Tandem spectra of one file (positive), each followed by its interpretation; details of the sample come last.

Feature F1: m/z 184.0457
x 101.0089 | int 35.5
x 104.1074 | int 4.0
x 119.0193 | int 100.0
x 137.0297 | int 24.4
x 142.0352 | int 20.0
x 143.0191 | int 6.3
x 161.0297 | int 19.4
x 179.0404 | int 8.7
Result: Reads as magnesium adduct ion (MgC6H10NO4+). Collision energy 27.5.

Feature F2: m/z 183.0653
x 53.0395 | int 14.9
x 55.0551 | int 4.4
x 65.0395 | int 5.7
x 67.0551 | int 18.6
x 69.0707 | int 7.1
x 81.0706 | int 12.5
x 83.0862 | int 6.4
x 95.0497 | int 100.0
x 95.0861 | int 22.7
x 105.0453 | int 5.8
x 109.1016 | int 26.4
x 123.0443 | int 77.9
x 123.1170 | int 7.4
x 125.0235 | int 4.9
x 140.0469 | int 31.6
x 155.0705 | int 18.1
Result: Likely Syringaldehyde, COc1cc(C=O)cc(OC)c1O (C9H10O4, [M+H]+). Class: Phenols. Collision energy 27.5.
Fragment ions: 53.0395 = C4H5+ | 55.0551 = C4H7+ | 65.0395 = C5H5+ | 67.0551 = C5H7+ | 69.0707 = C5H9+ | 81.0706 = C6H9+ | 83.0862 = C6H11+ (loss of C3O4) | 95.0497 = C6H7O+ (loss of C3H4O3) | 95.0861 = C7H11+ (loss of C2O4) | 123.0443 = C7H7O2+ (loss of C2H4O2) | 125.0235 = C6H5O3+ (loss of C3H6O) | 140.0469 = C7H8O3+• | 155.0705 = C8H11O3+ (loss of CO)
Ranked candidates for C9H10O4 [M+H]+: Syringaldehyde, COc1cc(C=O)cc(OC)c1O, p=0.75 | something else, p=0.25

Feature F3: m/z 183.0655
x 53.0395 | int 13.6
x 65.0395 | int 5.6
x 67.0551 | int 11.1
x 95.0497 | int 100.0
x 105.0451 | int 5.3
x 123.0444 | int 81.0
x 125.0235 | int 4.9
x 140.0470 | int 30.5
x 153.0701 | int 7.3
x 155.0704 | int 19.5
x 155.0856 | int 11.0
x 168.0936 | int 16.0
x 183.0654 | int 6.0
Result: Likely Syringaldehyde, COc1cc(C=O)cc(OC)c1O (C9H10O4, [M+H]+). Collision energy 27.5.
Fragment ions: 53.0395 = C4H5+ | 65.0395 = C5H5+ | 67.0551 = C5H7+ | 95.0497 = C6H7O+ (loss of C3H4O3) | 123.0444 = C7H7O2+ (loss of C2H4O2) | 125.0235 = C6H5O3+ (loss of C3H6O) | 140.0470 = C7H8O3+• | 155.0704 = C8H11O3+ (loss of CO) | 183.0654 = C9H11O4+ (precursor)
Ranked candidates for C9H10O4 [M+H]+: Syringaldehyde, COc1cc(C=O)cc(OC)c1O, p=0.76 | something else, p=0.24

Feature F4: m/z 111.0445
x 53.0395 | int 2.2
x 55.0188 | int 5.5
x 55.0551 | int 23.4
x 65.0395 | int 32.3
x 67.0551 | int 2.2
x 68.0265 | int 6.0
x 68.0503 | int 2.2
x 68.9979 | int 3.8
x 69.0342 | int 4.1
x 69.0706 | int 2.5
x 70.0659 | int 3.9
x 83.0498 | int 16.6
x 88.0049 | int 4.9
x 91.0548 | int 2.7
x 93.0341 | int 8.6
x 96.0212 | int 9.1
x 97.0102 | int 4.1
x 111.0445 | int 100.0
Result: Losses from the precursor: H2O to 93.0341, CO to 83.0498, C2H2O to 69.0342, CH2O2 to 65.0395. By mass alone: 93.0341 C6H5O+. No formula scored well. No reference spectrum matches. Collision energy 27.5.

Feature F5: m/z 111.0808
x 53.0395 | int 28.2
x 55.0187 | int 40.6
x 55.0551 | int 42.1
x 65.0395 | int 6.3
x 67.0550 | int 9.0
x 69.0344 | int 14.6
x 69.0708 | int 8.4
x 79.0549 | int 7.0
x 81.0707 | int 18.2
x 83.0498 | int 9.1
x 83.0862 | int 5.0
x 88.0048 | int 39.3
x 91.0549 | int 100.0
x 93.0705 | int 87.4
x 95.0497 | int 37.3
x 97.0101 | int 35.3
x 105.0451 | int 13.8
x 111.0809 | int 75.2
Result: Ion C7H11O+, likely [M+H]+ of C7H10O; structure open. Collision energy 27.5.
Fragment ions: 53.0395 = C4H5+ (loss of C3H6O) | 55.0187 = C3H3O+ (loss of C4H8) | 55.0551 = C4H7+ (loss of C3H4O) | 65.0395 = C5H5+ (loss of C2H6O) | 67.0550 = C5H7+ (loss of C2H4O) | 69.0344 = C4H5O+ (loss of C3H6) | 69.0708 = C5H9+ (loss of C2H2O) | 79.0549 = C6H7+ (loss of CH4O) | 81.0707 = C6H9+ (loss of CH2O) | 83.0498 = C5H7O+ (loss of C2H4) | 83.0862 = C6H11+ (loss of CO) | 93.0705 = C7H9+ (loss of H2O) | 95.0497 = C6H7O+ (loss of CH4) | 111.0809 = C7H11O+ (precursor)

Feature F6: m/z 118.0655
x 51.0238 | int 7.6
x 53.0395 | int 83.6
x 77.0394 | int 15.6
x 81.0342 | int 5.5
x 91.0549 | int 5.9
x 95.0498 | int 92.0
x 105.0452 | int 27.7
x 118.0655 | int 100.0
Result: Ion formula C8H8N+; adduct and structure open. Collision energy 27.5.

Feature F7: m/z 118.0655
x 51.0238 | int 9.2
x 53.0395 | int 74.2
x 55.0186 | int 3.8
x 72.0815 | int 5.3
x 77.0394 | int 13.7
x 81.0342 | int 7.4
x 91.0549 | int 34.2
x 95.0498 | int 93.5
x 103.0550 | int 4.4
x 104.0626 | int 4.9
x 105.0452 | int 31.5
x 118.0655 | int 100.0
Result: Tentative composition C8H8N+. Collision energy 27.5.

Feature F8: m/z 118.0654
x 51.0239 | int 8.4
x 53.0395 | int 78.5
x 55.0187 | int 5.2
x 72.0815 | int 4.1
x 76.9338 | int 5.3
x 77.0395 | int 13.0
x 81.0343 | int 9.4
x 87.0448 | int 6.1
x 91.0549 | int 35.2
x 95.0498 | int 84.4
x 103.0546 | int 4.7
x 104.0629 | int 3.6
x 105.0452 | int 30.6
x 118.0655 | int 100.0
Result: Tentative composition C8H8N+. Collision energy 27.5.
Fragment ions: 51.0239 = C4H3+ (loss of C4H5N) | 53.0395 = C4H5+ (loss of C4H3N) | 77.0395 = C6H5+ (loss of C2H3N) | 91.0549 = C7H7+ (loss of HCN) | 118.0655 = C8H8N+ (precursor)

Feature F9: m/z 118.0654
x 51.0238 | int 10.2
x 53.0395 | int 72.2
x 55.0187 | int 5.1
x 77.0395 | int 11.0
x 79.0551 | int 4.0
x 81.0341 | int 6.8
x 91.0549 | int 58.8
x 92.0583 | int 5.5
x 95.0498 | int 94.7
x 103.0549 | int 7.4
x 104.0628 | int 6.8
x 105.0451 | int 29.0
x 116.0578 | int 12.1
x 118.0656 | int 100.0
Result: Tentative composition C8H8N+. Collision energy 27.5.
Fragment ions: 51.0238 = C4H3+ (loss of C4H5N) | 53.0395 = C4H5+ (loss of C4H3N) | 77.0395 = C6H5+ (loss of C2H3N) | 79.0551 = C6H7+ (loss of C2HN) | 91.0549 = C7H7+ (loss of HCN) | 118.0656 = C8H8N+ (precursor)

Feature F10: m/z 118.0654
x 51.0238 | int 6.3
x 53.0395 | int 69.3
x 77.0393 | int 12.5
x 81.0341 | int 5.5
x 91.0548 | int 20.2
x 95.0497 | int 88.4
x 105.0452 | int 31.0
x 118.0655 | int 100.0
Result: Tentative composition C8H8N+. Collision energy 27.5.

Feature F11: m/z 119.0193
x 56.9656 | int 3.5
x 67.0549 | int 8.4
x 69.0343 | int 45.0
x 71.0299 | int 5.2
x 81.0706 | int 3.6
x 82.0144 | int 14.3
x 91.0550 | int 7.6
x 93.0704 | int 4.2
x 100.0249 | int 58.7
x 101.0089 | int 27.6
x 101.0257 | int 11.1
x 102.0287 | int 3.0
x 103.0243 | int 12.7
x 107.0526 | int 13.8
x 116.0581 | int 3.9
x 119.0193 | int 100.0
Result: Reads as magnesium adduct ion (MgC2H7O4+). Collision energy 27.5.

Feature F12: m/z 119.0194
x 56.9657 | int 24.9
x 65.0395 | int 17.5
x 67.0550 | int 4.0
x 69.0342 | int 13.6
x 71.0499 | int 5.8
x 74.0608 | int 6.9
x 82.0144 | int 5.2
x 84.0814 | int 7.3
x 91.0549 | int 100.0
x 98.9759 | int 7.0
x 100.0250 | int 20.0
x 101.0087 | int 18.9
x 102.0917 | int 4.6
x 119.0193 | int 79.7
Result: Losses from the precursor: H2O to 101.0087. No formula scored well. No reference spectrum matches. Collision energy 27.5.

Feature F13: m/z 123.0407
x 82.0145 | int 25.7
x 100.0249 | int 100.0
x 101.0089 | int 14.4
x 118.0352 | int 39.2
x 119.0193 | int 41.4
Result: Reads as magnesium adduct ion (MgC4H7N2O+). Collision energy 27.5.

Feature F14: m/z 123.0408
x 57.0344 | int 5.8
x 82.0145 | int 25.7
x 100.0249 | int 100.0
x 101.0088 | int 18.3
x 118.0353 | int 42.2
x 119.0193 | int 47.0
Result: Reads as magnesium adduct ion (MgC4H7N2O+). Collision energy 27.5.

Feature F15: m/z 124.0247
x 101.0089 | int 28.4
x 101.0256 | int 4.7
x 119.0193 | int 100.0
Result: Reads as magnesium adduct ion (MgC4H6NO2+). Collision energy 27.5.

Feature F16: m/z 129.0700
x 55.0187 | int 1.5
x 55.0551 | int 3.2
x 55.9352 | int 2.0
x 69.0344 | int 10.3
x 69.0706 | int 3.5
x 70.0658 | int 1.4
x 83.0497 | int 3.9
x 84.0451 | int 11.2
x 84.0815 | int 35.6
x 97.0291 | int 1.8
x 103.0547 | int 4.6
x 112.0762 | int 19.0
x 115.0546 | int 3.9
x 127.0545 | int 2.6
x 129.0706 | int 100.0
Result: By mass alone: 127.0545 C10H7+, 115.0546 C9H7+, 103.0547 C8H7+. No formula scored well. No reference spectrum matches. Collision energy 27.5.

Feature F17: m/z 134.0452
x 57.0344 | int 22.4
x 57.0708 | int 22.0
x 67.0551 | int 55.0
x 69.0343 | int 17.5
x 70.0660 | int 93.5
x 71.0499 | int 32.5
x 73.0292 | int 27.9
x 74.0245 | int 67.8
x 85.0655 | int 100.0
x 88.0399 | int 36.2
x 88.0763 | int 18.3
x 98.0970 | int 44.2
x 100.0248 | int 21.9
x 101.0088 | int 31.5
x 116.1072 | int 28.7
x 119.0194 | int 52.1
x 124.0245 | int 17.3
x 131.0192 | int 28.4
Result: Tentative composition C4H8NO4+. The call may need more than this one scan. Much of the strong signal is not assigned to this ion. Collision energy 27.5.

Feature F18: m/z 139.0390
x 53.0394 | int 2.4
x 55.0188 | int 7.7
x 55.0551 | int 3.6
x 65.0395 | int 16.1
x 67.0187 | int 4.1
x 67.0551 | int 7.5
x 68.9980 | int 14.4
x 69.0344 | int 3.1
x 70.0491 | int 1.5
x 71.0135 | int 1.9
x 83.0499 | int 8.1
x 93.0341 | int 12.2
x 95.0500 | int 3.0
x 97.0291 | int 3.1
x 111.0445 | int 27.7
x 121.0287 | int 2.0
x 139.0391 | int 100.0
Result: Ion C7H7O3+, likely [M+H]+ of C7H6O3; structure open. Collision energy 27.5.
Fragment ions: 53.0394 = C4H5+ (loss of C3H2O3) | 55.0188 = C3H3O+ (loss of C4H4O2) | 55.0551 = C4H7+ (loss of C3O3) | 65.0395 = C5H5+ (loss of C2H2O3) | 67.0187 = C4H3O+ (loss of C3H4O2) | 67.0551 = C5H7+ (loss of C2O3) | 68.9980 = C3HO2+ (loss of C4H6O) | 69.0344 = C4H5O+ (loss of C3H2O2) | 71.0135 = C3H3O2+ (loss of C4H4O) | 83.0499 = C5H7O+ (loss of C2O2) | 93.0341 = C6H5O+ (loss of CH2O2) | 95.0500 = C6H7O+ (loss of CO2) | 97.0291 = C5H5O2+ (loss of C2H2O) | 111.0445 = C6H7O2+ (loss of CO) | 121.0287 = C7H5O2+ (loss of H2O) | 139.0391 = C7H7O3+ (precursor)
Ranked candidates for C7H6O3 [M+H]+: 3,6-dihydroxycyclohepta-2,4,6-trien-1-one, O=c1cc(O)ccc(O)c1, p=0.14 | 6-methyl-4-oxopyran-2-carbaldehyde, Cc1cc(=O)cc(C=O)o1, p=0.10 | 2-ethenyl-3-hydroxypyran-4-one, C=Cc1occc(=O)c1O, p=0.06 | 3-ethenyl-4-hydroxypyran-2-one, C=Cc1c(O)ccoc1=O, p=0.04 | something else, p=0.66

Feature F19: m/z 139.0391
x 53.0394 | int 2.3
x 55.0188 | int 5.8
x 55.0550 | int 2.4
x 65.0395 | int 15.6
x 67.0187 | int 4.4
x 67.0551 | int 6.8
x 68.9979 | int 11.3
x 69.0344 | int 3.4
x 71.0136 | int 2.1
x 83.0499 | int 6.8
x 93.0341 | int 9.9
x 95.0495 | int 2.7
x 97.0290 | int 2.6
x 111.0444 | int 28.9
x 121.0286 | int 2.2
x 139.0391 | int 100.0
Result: Ion C7H7O3+, likely [M+H]+ of C7H6O3; structure open. Collision energy 27.5.
Fragment ions: 53.0394 = C4H5+ (loss of C3H2O3) | 55.0188 = C3H3O+ (loss of C4H4O2) | 55.0550 = C4H7+ (loss of C3O3) | 65.0395 = C5H5+ (loss of C2H2O3) | 67.0187 = C4H3O+ (loss of C3H4O2) | 67.0551 = C5H7+ (loss of C2O3) | 68.9979 = C3HO2+ (loss of C4H6O) | 69.0344 = C4H5O+ (loss of C3H2O2) | 71.0136 = C3H3O2+ (loss of C4H4O) | 83.0499 = C5H7O+ (loss of C2O2) | 93.0341 = C6H5O+ (loss of CH2O2) | 95.0495 = C6H7O+ (loss of CO2) | 97.0290 = C5H5O2+ (loss of C2H2O) | 111.0444 = C6H7O2+ (loss of CO) | 121.0286 = C7H5O2+ (loss of H2O) | 139.0391 = C7H7O3+ (precursor)
Ranked candidates for C7H6O3 [M+H]+: 3,6-dihydroxycyclohepta-2,4,6-trien-1-one, O=c1cc(O)ccc(O)c1, p=0.14 | 6-methyl-4-oxopyran-2-carbaldehyde, Cc1cc(=O)cc(C=O)o1, p=0.10 | 2-ethenyl-3-hydroxypyran-4-one, C=Cc1occc(=O)c1O, p=0.06 | 3-ethenyl-4-hydroxypyran-2-one, C=Cc1c(O)ccoc1=O, p=0.04 | something else, p=0.66

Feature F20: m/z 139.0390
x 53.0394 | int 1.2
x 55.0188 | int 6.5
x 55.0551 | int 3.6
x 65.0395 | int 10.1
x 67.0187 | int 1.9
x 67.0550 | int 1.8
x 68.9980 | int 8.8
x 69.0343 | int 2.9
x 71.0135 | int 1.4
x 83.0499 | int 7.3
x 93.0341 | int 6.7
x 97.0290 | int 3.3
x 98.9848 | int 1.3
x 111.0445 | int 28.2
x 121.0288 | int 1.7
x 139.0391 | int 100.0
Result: Ion C7H7O3+, likely [M+H]+ of C7H6O3; structure open. Collision energy 27.5.
Fragment ions: 53.0394 = C4H5+ (loss of C3H2O3) | 55.0188 = C3H3O+ (loss of C4H4O2) | 55.0551 = C4H7+ (loss of C3O3) | 65.0395 = C5H5+ (loss of C2H2O3) | 67.0187 = C4H3O+ (loss of C3H4O2) | 67.0550 = C5H7+ (loss of C2O3) | 68.9980 = C3HO2+ (loss of C4H6O) | 69.0343 = C4H5O+ (loss of C3H2O2) | 71.0135 = C3H3O2+ (loss of C4H4O) | 83.0499 = C5H7O+ (loss of C2O2) | 93.0341 = C6H5O+ (loss of CH2O2) | 97.0290 = C5H5O2+ (loss of C2H2O) | 111.0445 = C6H7O2+ (loss of CO) | 121.0288 = C7H5O2+ (loss of H2O) | 139.0391 = C7H7O3+ (precursor)
Ranked candidates for C7H6O3 [M+H]+: 3,6-dihydroxycyclohepta-2,4,6-trien-1-one, O=c1cc(O)ccc(O)c1, p=0.14 | 6-methyl-4-oxopyran-2-carbaldehyde, Cc1cc(=O)cc(C=O)o1, p=0.10 | 2-ethenyl-3-hydroxypyran-4-one, C=Cc1occc(=O)c1O, p=0.06 | 3-ethenyl-4-hydroxypyran-2-one, C=Cc1c(O)ccoc1=O, p=0.04 | something else, p=0.66

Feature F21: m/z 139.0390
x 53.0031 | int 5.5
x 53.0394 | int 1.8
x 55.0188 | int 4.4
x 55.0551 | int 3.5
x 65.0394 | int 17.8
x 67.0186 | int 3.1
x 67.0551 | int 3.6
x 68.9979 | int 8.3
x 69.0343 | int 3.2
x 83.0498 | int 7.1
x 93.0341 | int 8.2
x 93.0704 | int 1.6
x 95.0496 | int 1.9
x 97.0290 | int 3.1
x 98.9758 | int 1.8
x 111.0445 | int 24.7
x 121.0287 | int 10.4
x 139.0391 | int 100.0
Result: Ion C7H7O3+, likely [M+H]+ of C7H6O3; structure open. Collision energy 27.5.
Fragment ions: 53.0031 = C3HO+ (loss of C4H6O2) | 53.0394 = C4H5+ (loss of C3H2O3) | 55.0188 = C3H3O+ (loss of C4H4O2) | 55.0551 = C4H7+ (loss of C3O3) | 65.0394 = C5H5+ (loss of C2H2O3) | 67.0186 = C4H3O+ (loss of C3H4O2) | 67.0551 = C5H7+ (loss of C2O3) | 68.9979 = C3HO2+ (loss of C4H6O) | 69.0343 = C4H5O+ (loss of C3H2O2) | 83.0498 = C5H7O+ (loss of C2O2) | 93.0341 = C6H5O+ (loss of CH2O2) | 95.0496 = C6H7O+ (loss of CO2) | 97.0290 = C5H5O2+ (loss of C2H2O) | 111.0445 = C6H7O2+ (loss of CO) | 121.0287 = C7H5O2+ (loss of H2O) | 139.0391 = C7H7O3+ (precursor)
Ranked candidates for C7H6O3 [M+H]+: 3,6-dihydroxycyclohepta-2,4,6-trien-1-one, O=c1cc(O)ccc(O)c1, p=0.13 | 6-methyl-4-oxopyran-2-carbaldehyde, Cc1cc(=O)cc(C=O)o1, p=0.10 | 2-ethenyl-3-hydroxypyran-4-one, C=Cc1occc(=O)c1O, p=0.06 | 3-ethenyl-4-hydroxypyran-2-one, C=Cc1c(O)ccoc1=O, p=0.04 | something else, p=0.67

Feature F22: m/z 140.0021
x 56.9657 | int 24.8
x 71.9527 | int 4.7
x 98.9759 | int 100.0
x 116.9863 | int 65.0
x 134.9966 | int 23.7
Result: Likely inorganic or metal-containing ion. Collision energy 27.5.

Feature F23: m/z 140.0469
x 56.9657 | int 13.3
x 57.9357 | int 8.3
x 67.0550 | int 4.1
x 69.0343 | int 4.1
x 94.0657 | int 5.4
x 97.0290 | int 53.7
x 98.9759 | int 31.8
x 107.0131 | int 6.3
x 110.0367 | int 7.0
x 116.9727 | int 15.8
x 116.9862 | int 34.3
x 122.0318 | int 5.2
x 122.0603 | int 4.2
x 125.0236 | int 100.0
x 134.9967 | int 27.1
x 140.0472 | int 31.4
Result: By mass alone: 125.0236 C6H5O3+, 97.0290 C5H5O2+. No formula scored well. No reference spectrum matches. Collision energy 27.5.

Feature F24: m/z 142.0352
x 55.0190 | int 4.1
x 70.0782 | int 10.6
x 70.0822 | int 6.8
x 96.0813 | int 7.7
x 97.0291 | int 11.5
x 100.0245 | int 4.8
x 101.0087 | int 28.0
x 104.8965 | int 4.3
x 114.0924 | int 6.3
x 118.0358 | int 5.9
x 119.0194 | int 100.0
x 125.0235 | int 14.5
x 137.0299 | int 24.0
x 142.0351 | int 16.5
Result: Reads as magnesium adduct ion (MgC4H8NO3+). Collision energy 27.5.

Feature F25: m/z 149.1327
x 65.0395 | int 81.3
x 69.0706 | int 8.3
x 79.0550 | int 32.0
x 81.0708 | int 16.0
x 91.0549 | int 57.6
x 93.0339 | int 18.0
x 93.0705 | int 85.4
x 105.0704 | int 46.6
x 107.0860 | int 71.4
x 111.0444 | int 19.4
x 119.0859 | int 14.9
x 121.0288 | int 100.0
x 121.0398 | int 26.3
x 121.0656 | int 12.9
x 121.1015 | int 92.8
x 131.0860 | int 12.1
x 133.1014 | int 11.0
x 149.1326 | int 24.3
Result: Ion formula C11H17+; adduct and structure open. Collision energy 27.5.
Fragment ions: 65.0395 = C5H5+ (loss of C6H12) | 69.0706 = C5H9+ (loss of C6H8) | 79.0550 = C6H7+ (loss of C5H10) | 81.0708 = C6H9+ (loss of C5H8) | 91.0549 = C7H7+ (loss of C4H10) | 93.0705 = C7H9+ (loss of C4H8) | 105.0704 = C8H9+ (loss of C3H8) | 107.0860 = C8H11+ (loss of C3H6) | 119.0859 = C9H11+ (loss of C2H6) | 121.1015 = C9H13+ (loss of C2H4) | 133.1014 = C10H13+ (loss of CH4) | 149.1326 = C11H17+ (precursor)

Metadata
Source given for the study: Laurus nobilis
Acquired on: Q Exactive
Title: Reference metabolome of Laurus nobilis, several tissues, redundant spectra removed
